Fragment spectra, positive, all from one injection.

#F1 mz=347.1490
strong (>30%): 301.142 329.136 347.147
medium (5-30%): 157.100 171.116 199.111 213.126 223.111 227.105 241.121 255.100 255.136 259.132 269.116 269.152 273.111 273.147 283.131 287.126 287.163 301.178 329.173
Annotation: Likely formula C19H22O6 ([M+H]+, ion C19H23O6+). Estimated probability 0.75. Eluted at 6.3 min.
Ranked candidates for C19H22O6 [M+H]+: Gibberellic acid, C=C1CC23CC1(O)CCC2C12C=CC(O)C(C)(C(=O)O1)C2C3C(=O)O, p=0.08; Ponalactone A, CC(C)C1OC(=O)C=C2C1=CC1OC(=O)C3(C)C(O)C4OC4C2(C)C13, p=0.06; none of these, p=0.86
Peaks: 157.100 C12H13+; 171.116 C13H15+; 199.111 C14H15O+; 213.126 C15H17O+; 223.111 C16H15O+; 227.105 C15H15O2+; 241.121 C16H17O2+; 255.136 C17H19O2+ (C2H4O4 lost); 259.132 C16H19O3+ (C3H4O3 lost); 273.111 C16H17O4+ (C3H6O2 lost); 273.147 C17H21O3+ (C2H2O3 lost); 283.131 C18H19O3+ (CH2O2 + H2O lost); 347.147 C19H23O6+ (precursor)

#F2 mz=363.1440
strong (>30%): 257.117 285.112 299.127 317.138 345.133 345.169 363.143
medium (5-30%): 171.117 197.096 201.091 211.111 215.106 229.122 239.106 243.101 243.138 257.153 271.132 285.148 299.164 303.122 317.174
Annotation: Likely formula C19H22O7 ([M+H]+, ion C19H23O7+). Estimated probability 0.86. Eluted at 5.7 min.
Peaks: 171.117 C13H15+; 197.096 C14H13O+; 201.091 C13H13O2+; 211.111 C15H15O+; 215.106 C14H15O2+; 229.122 C15H17O2+; 239.106 C16H15O2+; 243.101 C15H15O3+; 243.138 C16H19O2+; 257.117 C16H17O3+; 257.153 C17H21O2+; 271.132 C17H19O3+ (C2H4O4 lost); 285.112 C17H17O4+ (C2H6O3 lost); 285.148 C18H21O3+ (CH2O4 lost); 299.127 C18H19O4+ (CH2O2 + H2O lost); 303.122 C17H19O5+ (C2H4O2 lost); 317.138 C18H21O5+ (CH2O2 lost); 345.133 C19H21O6+ (H2O lost); 363.143 C19H23O7+ (precursor)

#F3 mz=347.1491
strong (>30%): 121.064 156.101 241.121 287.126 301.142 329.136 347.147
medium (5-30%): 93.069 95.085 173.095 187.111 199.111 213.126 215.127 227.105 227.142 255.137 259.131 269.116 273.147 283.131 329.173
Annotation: Likely formula C19H22O6 ([M+H]+, ion C19H23O6+). Estimated probability 0.86. Eluted at 5.8 min.
Peaks: 93.069 C7H9+; 95.085 C7H11+; 121.064 C8H9O+; 173.095 C12H13O+; 187.111 C13H15O+; 199.111 C14H15O+; 213.126 C15H17O+; 215.127 C11H19O4+; 227.105 C15H15O2+; 227.142 C16H19O+; 241.121 C16H17O2+; 255.137 C17H19O2+ (C2H4O4 lost); 259.131 C16H19O3+ (C3H4O3 lost); 347.147 C19H23O6+ (precursor)

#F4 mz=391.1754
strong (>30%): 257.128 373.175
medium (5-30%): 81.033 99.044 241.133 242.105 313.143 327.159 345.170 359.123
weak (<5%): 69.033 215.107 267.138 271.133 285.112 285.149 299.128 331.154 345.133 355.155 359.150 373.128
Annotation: Likely formula C21H26O7 ([M+H]+, ion C21H27O7+). Some main peaks are unassigned, so the spectrum may be mixed. Eluted at 5.8 min.

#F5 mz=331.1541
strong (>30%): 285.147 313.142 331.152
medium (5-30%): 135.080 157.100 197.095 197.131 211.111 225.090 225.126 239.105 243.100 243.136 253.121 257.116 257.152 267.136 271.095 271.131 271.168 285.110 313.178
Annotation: The ion is C19H23O5+. Estimated probability 1.00. Eluted at 6.2 min.
Peaks: 135.080 C9H11O+; 157.100 C12H13+; 197.095 C14H13O+; 197.131 C15H17+; 211.111 C15H15O+; 225.090 C15H13O2+; 225.126 C16H17O+; 239.105 C16H15O2+ (C3H8O3 lost); 243.100 C15H15O3+ (C4H8O2 lost); 253.121 C17H17O2+ (C2H6O3 lost); 257.152 C17H21O2+ (C2H2O3 lost); 267.136 C18H19O2+ (CH2O2 + H2O lost); 271.131 C17H19O3+ (C2H4O2 lost); 331.152 C19H23O5+ (precursor)

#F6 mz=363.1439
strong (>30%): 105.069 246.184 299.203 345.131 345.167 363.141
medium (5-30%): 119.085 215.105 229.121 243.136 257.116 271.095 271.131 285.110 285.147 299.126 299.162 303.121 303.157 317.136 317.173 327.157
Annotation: Likely formula C19H22O7 ([M+H]+, ion C19H23O7+). Eluted at 5.9 min.

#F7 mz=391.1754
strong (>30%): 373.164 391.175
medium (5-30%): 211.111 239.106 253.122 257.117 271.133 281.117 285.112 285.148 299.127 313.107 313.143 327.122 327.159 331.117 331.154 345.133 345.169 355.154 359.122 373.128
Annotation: Likely formula C21H26O7 ([M+H]+, ion C21H27O7+). Estimated probability 0.83. Eluted at 5.7 min.
Peaks: 211.111 C15H15O+; 239.106 C16H15O2+; 253.122 C17H17O2+; 257.117 C16H17O3+; 271.133 C17H19O3+; 281.117 C18H17O3+; 285.112 C17H17O4+; 285.148 C18H21O3+; 299.127 C18H19O4+ (C3H8O3 lost); 313.107 C18H17O5+ (C3H10O2 lost); 313.143 C19H21O4+ (C2H6O3 lost); 327.122 C19H19O5+ (C2H8O2 lost); 327.159 C20H23O4+ (CH2O2 + H2O lost); 331.117 C18H19O6+ (C3H8O lost); 331.154 C19H23O5+ (C2H4O2 lost); 345.133 C19H21O6+ (C2H6O lost); 345.169 C20H25O5+ (CH2O2 lost); 355.154 C21H23O5+ (2 H2O lost); 373.164 C21H25O6+ (H2O lost); 391.175 C21H27O7+ (precursor)

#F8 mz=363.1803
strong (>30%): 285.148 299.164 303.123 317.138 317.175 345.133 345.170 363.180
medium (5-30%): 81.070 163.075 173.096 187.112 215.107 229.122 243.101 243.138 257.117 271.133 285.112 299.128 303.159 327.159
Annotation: Likely formula C20H26O6 ([M+H]+, ion C20H27O6+). Estimated probability 0.84. Eluted at 6.2 min.
Peaks: 81.070 C6H9+; 163.075 C10H11O2+; 173.096 C12H13O+; 187.112 C13H15O+; 215.107 C14H15O2+; 229.122 C15H17O2+; 243.101 C15H15O3+; 243.138 C16H19O2+; 257.117 C16H17O3+; 271.133 C17H19O3+ (C3H8O3 lost); 285.112 C17H17O4+ (C3H10O2 lost); 285.148 C18H21O3+ (C2H6O3 lost); 299.128 C18H19O4+ (C2H8O2 lost); 299.164 C19H23O3+ (CH2O2 + H2O lost); 303.123 C17H19O5+ (C3H8O lost); 303.159 C18H23O4+ (C2H4O2 lost); 317.138 C18H21O5+ (C2H6O lost); 317.175 C19H25O4+ (CH2O2 lost); 327.159 C20H23O4+ (2 H2O lost); 345.170 C20H25O5+ (H2O lost); 363.180 C20H27O6+ (precursor)

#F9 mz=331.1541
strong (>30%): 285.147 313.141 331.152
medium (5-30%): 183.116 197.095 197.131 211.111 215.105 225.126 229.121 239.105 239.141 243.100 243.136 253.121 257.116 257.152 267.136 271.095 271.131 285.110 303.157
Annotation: The ion is C19H23O5+. Estimated probability 1.00. Eluted at 5.8 min.
Peaks: 183.116 C14H15+; 197.095 C14H13O+; 197.131 C15H17+; 211.111 C15H15O+; 215.105 C14H15O2+; 225.126 C16H17O+; 229.121 C15H17O2+; 239.105 C16H15O2+ (C3H8O3 lost); 243.136 C16H19O2+ (C3H4O3 lost); 331.152 C19H23O5+ (precursor)

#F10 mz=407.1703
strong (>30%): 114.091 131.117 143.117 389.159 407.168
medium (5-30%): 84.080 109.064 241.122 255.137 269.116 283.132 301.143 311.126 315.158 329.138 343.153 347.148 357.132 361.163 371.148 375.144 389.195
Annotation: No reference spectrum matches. No confident formula. Losses from the precursor: H2O to 389.159, CH2O2 to 361.163, C2H4O2 to 347.148, CH2O2 + H2O to 343.153. Fragments with one fitting formula: 143.117 C7H15N2O+, 131.117 C6H15N2O+, 114.091 C6H12NO+, 109.064 C7H9O+, 84.080 C5H10N+. Eluted at 6.2 min.

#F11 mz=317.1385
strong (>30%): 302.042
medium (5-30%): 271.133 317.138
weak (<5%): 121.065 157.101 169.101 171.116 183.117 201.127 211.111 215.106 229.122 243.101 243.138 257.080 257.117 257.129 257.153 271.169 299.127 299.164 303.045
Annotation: The ion is C18H21O5+. This scan alone may not settle the call. Eluted at 6.2 min.

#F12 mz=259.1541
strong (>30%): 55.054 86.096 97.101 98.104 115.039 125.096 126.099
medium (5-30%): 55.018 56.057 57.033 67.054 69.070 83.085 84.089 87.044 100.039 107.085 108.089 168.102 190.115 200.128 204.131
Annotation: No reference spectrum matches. No confident formula. Losses from the precursor: C6H10O5 to 97.101. Fragments with one fitting formula: 125.096 C8H13O+, 115.039 C5H7O3+, 107.085 C8H11+, 97.101 C7H13+, 87.044 C4H7O2+, 86.096 C5H12N+, 83.085 C6H11+, 69.070 C5H9+, 67.054 C5H7+, 57.033 C3H5O+, 55.054 C4H7+, 55.018 C3H3O+. Eluted at 6.1 min.

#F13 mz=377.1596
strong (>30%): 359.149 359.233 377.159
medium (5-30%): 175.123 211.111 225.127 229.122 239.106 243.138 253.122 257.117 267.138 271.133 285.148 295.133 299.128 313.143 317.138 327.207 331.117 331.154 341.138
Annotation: Likely formula C20H24O7 ([M+H]+, ion C20H25O7+). Estimated probability 0.70. Eluted at 5.5 min.
Peaks: 211.111 C15H15O+; 225.127 C16H17O+; 229.122 C15H17O2+; 239.106 C16H15O2+; 243.138 C16H19O2+; 253.122 C17H17O2+; 257.117 C16H17O3+; 267.138 C18H19O2+; 271.133 C17H19O3+; 285.148 C18H21O3+ (C2H4O4 lost); 295.133 C19H19O3+ (CH6O4 lost); 299.128 C18H19O4+ (C2H6O3 lost); 313.143 C19H21O4+ (CH2O2 + H2O lost); 317.138 C18H21O5+ (C2H4O2 lost); 331.117 C18H19O6+ (C2H6O lost); 331.154 C19H23O5+ (CH2O2 lost); 341.138 C20H21O5+ (2 H2O lost); 359.149 C20H23O6+ (H2O lost); 377.159 C20H25O7+ (precursor)

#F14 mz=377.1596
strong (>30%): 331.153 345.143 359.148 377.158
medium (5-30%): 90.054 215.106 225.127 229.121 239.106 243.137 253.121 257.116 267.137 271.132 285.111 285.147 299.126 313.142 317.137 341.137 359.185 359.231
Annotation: Likely formula C20H24O7 ([M+H]+, ion C20H25O7+). Estimated probability 0.75. Eluted at 5.6 min.
Peaks: 215.106 C14H15O2+; 225.127 C16H17O+; 229.121 C15H17O2+; 239.106 C16H15O2+; 243.137 C16H19O2+; 253.121 C17H17O2+; 257.116 C16H17O3+; 267.137 C18H19O2+; 271.132 C17H19O3+; 285.111 C17H17O4+ (C3H8O3 lost); 285.147 C18H21O3+ (C2H4O4 lost); 299.126 C18H19O4+ (C2H6O3 lost); 313.142 C19H21O4+ (CH2O2 + H2O lost); 317.137 C18H21O5+ (C2H4O2 lost); 331.153 C19H23O5+ (CH2O2 lost); 341.137 C20H21O5+ (2 H2O lost); 359.148 C20H23O6+ (H2O lost); 377.158 C20H25O7+ (precursor)

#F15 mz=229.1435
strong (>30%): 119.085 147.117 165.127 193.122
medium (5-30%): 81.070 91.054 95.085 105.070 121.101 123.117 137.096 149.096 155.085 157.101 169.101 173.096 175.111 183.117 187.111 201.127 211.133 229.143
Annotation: Probably FA 12:2;O2, C12H20O4, as [M+H]+. Estimated probability 0.72. Eluted at 6.2 min.
Peaks: 81.070 C6H9+; 91.054 C7H7+; 95.085 C7H11+; 105.070 C8H9+; 119.085 C9H11+; 121.101 C9H13+; 123.117 C9H15+; 137.096 C9H13O+ (C3H8O3 lost); 147.117 C11H15+ (CH6O4 lost); 149.096 C10H13O+ (C2H8O3 lost); 157.101 C12H13+ (H8O4 lost); 165.127 C11H17O+ (CH2O2 + H2O lost); 175.111 C12H15O+ (3 H2O lost); 193.122 C12H17O2+ (2 H2O lost); 211.133 C12H19O3+ (H2O lost); 229.143 C12H21O4+ (precursor)

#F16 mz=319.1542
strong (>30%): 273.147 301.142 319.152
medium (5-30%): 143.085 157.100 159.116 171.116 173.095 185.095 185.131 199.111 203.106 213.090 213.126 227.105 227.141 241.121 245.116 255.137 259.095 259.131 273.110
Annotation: The ion is C18H23O5+. Estimated probability 1.00. Eluted at 5.9 min.
Peaks: 143.085 C11H11+; 157.100 C12H13+; 159.116 C12H15+; 171.116 C13H15+; 173.095 C12H13O+; 185.095 C13H13O+; 185.131 C14H17+; 199.111 C14H15O+; 203.106 C13H15O2+; 213.090 C14H13O2+; 213.126 C15H17O+; 255.137 C17H19O2+ (CH2O2 + H2O lost); 319.152 C18H23O5+ (precursor)

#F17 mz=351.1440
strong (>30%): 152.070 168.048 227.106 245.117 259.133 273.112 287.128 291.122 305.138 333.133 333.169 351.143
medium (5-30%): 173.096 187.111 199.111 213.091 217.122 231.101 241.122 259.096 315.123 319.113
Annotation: Likely formula C18H22O7 ([M+H]+, ion C18H23O7+). Estimated probability 0.93. Eluted at 5.6 min.
Peaks: 173.096 C12H13O+; 187.111 C13H15O+; 199.111 C14H15O+; 213.091 C14H13O2+; 217.122 C14H17O2+; 227.106 C15H15O2+; 231.101 C14H15O3+; 241.122 C16H17O2+; 245.117 C15H17O3+; 259.096 C15H15O4+ (C3H8O3 lost); 259.133 C16H19O3+ (C2H4O4 lost); 273.112 C16H17O4+ (C2H6O3 lost); 287.128 C17H19O4+ (CH2O2 + H2O lost); 291.122 C16H19O5+ (C2H4O2 lost); 305.138 C17H21O5+ (CH2O2 lost); 315.123 C18H19O5+ (2 H2O lost); 333.133 C18H21O6+ (H2O lost); 351.143 C18H23O7+ (precursor)

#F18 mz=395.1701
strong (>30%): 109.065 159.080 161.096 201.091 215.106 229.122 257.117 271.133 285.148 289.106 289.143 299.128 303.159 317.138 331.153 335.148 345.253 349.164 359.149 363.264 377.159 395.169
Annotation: Likely formula C20H26O8 ([M+H]+, ion C20H27O8+). Estimated probability 0.93. Eluted at 5.9 min.
Ranked candidates for C20H26O8 [M+H]+: C=C1CC2OC(=O)C(C)C2C(CC(=O)O)(C(=O)OC)C1CCC(C)=CC(=O)O, p=0.06; COC(=O)C(C)C1OC(=O)C=C2C1C(O)C1OC(=O)C3(C)CCC(O)C2(C)C13, p=0.04; none of these, p=0.90
Peaks: 109.065 C7H9O+; 159.080 C11H11O+; 161.096 C11H13O+; 201.091 C13H13O2+; 215.106 C14H15O2+; 229.122 C15H17O2+; 257.117 C16H17O3+; 271.133 C17H19O3+; 285.148 C18H21O3+; 289.106 C16H17O5+; 289.143 C17H21O4+; 299.128 C18H19O4+ (C2H8O4 lost); 303.159 C18H23O4+ (C2H4O4 lost); 317.138 C18H21O5+ (C2H6O3 lost); 331.153 C19H23O5+ (CH2O2 + H2O lost); 335.148 C18H23O6+ (C2H4O2 lost); 349.164 C19H25O6+ (CH2O2 lost); 359.149 C20H23O6+ (2 H2O lost); 377.159 C20H25O7+ (H2O lost); 395.169 C20H27O8+ (precursor)

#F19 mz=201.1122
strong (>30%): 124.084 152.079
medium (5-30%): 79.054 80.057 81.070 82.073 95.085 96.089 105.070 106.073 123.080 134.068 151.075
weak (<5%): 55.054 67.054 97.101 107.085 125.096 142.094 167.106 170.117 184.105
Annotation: The ion is C10H17O4+. This scan alone may not settle the call. Some main peaks are unassigned, so the spectrum may be mixed. Eluted at 5.7 min.

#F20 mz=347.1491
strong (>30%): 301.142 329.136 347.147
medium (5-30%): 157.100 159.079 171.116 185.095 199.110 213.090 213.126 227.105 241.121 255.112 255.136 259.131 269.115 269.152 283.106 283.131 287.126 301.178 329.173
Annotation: The ion is C19H23O6+. Eluted at 6.0 min.

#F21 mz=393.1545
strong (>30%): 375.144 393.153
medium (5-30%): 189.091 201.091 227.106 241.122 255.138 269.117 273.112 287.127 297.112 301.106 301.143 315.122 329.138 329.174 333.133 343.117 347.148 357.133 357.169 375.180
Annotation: Likely formula C20H24O8 ([M+H]+, ion C20H25O8+). Estimated probability 0.88. Eluted at 5.8 min.
Peaks: 189.091 C12H13O2+; 201.091 C13H13O2+; 227.106 C15H15O2+; 241.122 C16H17O2+; 255.138 C17H19O2+; 269.117 C17H17O3+; 273.112 C16H17O4+; 287.127 C17H19O4+; 297.112 C18H17O4+ (C2H8O4 lost); 301.106 C17H17O5+ (C3H8O3 lost); 301.143 C18H21O4+ (C2H4O4 lost); 315.122 C18H19O5+ (C2H6O3 lost); 329.138 C19H21O5+ (CH2O2 + H2O lost); 333.133 C18H21O6+ (C2H4O2 lost); 343.117 C19H19O6+ (CH6O2 lost); 347.148 C19H23O6+ (CH2O2 lost); 357.133 C20H21O6+ (2 H2O lost); 375.144 C20H23O7+ (H2O lost); 393.153 C20H25O8+ (precursor)

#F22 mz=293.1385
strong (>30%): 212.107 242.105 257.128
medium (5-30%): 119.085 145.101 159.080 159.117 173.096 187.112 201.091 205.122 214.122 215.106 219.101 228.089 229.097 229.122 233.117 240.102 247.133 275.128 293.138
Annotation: The ion is C16H21O5+. Some main peaks are unassigned, so the spectrum may be mixed. Eluted at 5.6 min.

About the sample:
Acquired on: Orbitrap Fusion Lumos
Preparation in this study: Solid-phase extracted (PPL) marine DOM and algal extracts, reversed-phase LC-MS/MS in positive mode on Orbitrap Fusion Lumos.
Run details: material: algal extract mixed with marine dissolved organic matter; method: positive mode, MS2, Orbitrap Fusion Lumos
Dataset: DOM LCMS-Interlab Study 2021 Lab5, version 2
